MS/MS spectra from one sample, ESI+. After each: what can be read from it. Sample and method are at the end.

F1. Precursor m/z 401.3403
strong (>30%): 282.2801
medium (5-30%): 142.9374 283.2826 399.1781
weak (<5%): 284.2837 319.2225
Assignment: Ion C22H45N2O4+, likely [M+H]+ of C22H44N2O4; structure open. This scan alone may not settle the call. (p = 0.76). Observed at 442 s.
Chance of each structure for C22H44N2O4 [M+H]+: CCCCCCCCCCCCCCCC(=O)NCCN(CCO)CC(=O)O, p=38%; none of these, p=62%

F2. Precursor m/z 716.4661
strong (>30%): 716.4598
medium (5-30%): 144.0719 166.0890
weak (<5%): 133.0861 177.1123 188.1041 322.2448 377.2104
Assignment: Best ion formula, uncertain: C34H70NO12S+. This scan alone may not settle the call. (p = 0.71). Observed at 580 s.

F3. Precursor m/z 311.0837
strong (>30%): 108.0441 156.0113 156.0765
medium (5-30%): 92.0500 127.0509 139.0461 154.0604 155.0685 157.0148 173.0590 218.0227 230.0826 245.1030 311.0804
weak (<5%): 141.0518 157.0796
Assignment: [M+H]+ of C12H14N4O4S, probably Sulfadimethoxine, COc1cc(NS(=O)(=O)c2ccc(N)cc2)nc(OC)n1. Class: Benzene and substituted derivatives. This scan alone may not settle the call. (p = 0.72). Observed at 259 s.
Chance of each structure for C12H14N4O4S [M+H]+: Sulfadimethoxine, COc1cc(NS(=O)(=O)c2ccc(N)cc2)nc(OC)n1, p=72%; sulphamoprine, COc1cc(OC)nc(NS(=O)(=O)c2ccc(N)cc2)n1, p=8%; Sulfadoxine, COc1ncnc(NS(=O)(=O)c2ccc(N)cc2)c1OC, p=5%; none of these, p=15%

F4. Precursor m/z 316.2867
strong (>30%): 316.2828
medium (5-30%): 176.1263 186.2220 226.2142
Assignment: Best ion formula, uncertain: C18H38NO3+. This scan alone may not settle the call. (p = 0.76). Observed at 362 s.

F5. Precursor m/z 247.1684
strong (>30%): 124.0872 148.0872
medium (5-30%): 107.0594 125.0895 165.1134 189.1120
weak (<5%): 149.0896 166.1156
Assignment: Best ion formula, uncertain: C12H19N6+. (p = 0.74). Observed at 854 s.

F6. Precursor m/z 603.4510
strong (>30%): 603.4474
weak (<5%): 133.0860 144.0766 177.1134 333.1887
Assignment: Ion C31H64NaO9+, likely [M+Na]+ of C31H64O9; structure open. This scan alone may not settle the call. (p = 0.73). Observed at 589 s.
Chance of each structure for C31H64O9 [M+Na]+: CCCCCCCCCCCCCCCOCCOCCOCCOCCOCCOCCOCCOCCO, p=20%; CCCCCCCCCCCCCOCCOCCOCCOCCOCCOCCOCCOCCOCC, p=12%; CCCCCCCCCCCCOCC(C)OCC(C)OCC(C)OCCOCCOCCOCCOCCO, p=3%; none of these, p=65%

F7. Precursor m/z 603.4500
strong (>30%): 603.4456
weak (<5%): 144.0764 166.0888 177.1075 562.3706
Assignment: Best ion formula, uncertain: C31H64NaO9+. This scan alone may not settle the call. Observed at 591 s.

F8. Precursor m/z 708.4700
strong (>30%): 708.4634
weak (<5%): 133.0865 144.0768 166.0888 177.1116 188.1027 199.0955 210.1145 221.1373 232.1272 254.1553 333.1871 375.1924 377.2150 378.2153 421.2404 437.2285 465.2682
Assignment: Formula candidates: C36H70NO10S+ (93% of fragment height). Observed at 630 s.

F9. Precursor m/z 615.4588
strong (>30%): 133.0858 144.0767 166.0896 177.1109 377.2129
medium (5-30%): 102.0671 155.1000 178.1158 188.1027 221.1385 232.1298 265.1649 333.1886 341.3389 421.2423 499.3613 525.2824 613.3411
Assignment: Best ion formula, uncertain: C36H64NaO6+. This scan alone may not settle the call. (p = 0.87). Observed at 640 s.

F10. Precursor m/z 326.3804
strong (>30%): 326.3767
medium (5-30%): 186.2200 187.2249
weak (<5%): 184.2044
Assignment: [M]+ of C22H48N; probably Didecyl-dimethylammonium, CCCCCCCCCC[N+](C)(C)CCCCCCCCCC or a near isomer. Class: Organonitrogen compounds. This scan alone may not settle the call. (p = 0.89). Observed at 516 s.
Chance of each structure for C22H48N [M]+: Didecyl-dimethylammonium, CCCCCCCCCC[N+](C)(C)CCCCCCCCCC, p=89%; none of these, p=11%

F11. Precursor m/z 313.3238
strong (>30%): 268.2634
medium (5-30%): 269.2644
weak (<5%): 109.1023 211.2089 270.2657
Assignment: Precursor loses C2H7N to 268.2634. [M+H]+ of C19H40N2O; probably N-[3-(dimethylamino)propyl]tetradecanamide, CCCCCCCCCCCCCC(=O)NCCCN(C)C or a near isomer. Class: Fatty Acyls. (p = 0.81). Observed at 416 s.
Chance of each structure for C19H40N2O [M+H]+: N-[3-(dimethylamino)propyl]tetradecanamide, CCCCCCCCCCCCCC(=O)NCCCN(C)C, p=81%; none of these, p=19%

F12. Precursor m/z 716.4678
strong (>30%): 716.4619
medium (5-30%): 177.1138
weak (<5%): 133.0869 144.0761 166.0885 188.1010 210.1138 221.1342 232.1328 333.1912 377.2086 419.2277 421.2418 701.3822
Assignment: Best ion formula, uncertain: C34H70NO12S+. This scan alone may not settle the call. (p = 0.71). Observed at 577 s.

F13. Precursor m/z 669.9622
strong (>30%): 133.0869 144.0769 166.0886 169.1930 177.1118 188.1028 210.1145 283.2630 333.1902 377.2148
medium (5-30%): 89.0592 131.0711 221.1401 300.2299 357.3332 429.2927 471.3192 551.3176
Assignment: Small ions: 169.1930 C12H25+, 89.0592 C4H9O2+. Observed at 583 s.

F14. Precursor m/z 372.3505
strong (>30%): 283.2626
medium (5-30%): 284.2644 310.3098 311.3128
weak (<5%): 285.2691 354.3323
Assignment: Ion C22H46NO3+, likely [M+H]+ of C22H45NO3; structure open. (p = 0.82). Observed at 490 s.
Chance of each structure for C22H46NO3 [M]+: 2-hexadecanoyloxyethyl-(2-hydroxyethyl)-dimethylazanium, CCCCCCCCCCCCCCCC(=O)OCC[N+](C)(C)CCO, p=11%; none of these, p=89%

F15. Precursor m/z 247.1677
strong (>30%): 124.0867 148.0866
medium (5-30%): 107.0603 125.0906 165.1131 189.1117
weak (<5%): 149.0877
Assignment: Best ion formula, uncertain: C12H19N6+. (p = 0.74). Observed at 852 s.

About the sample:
Study organism: Homo sapiens
Acquired on: maXis
Sample: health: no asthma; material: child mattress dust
Study: Mattress Dust
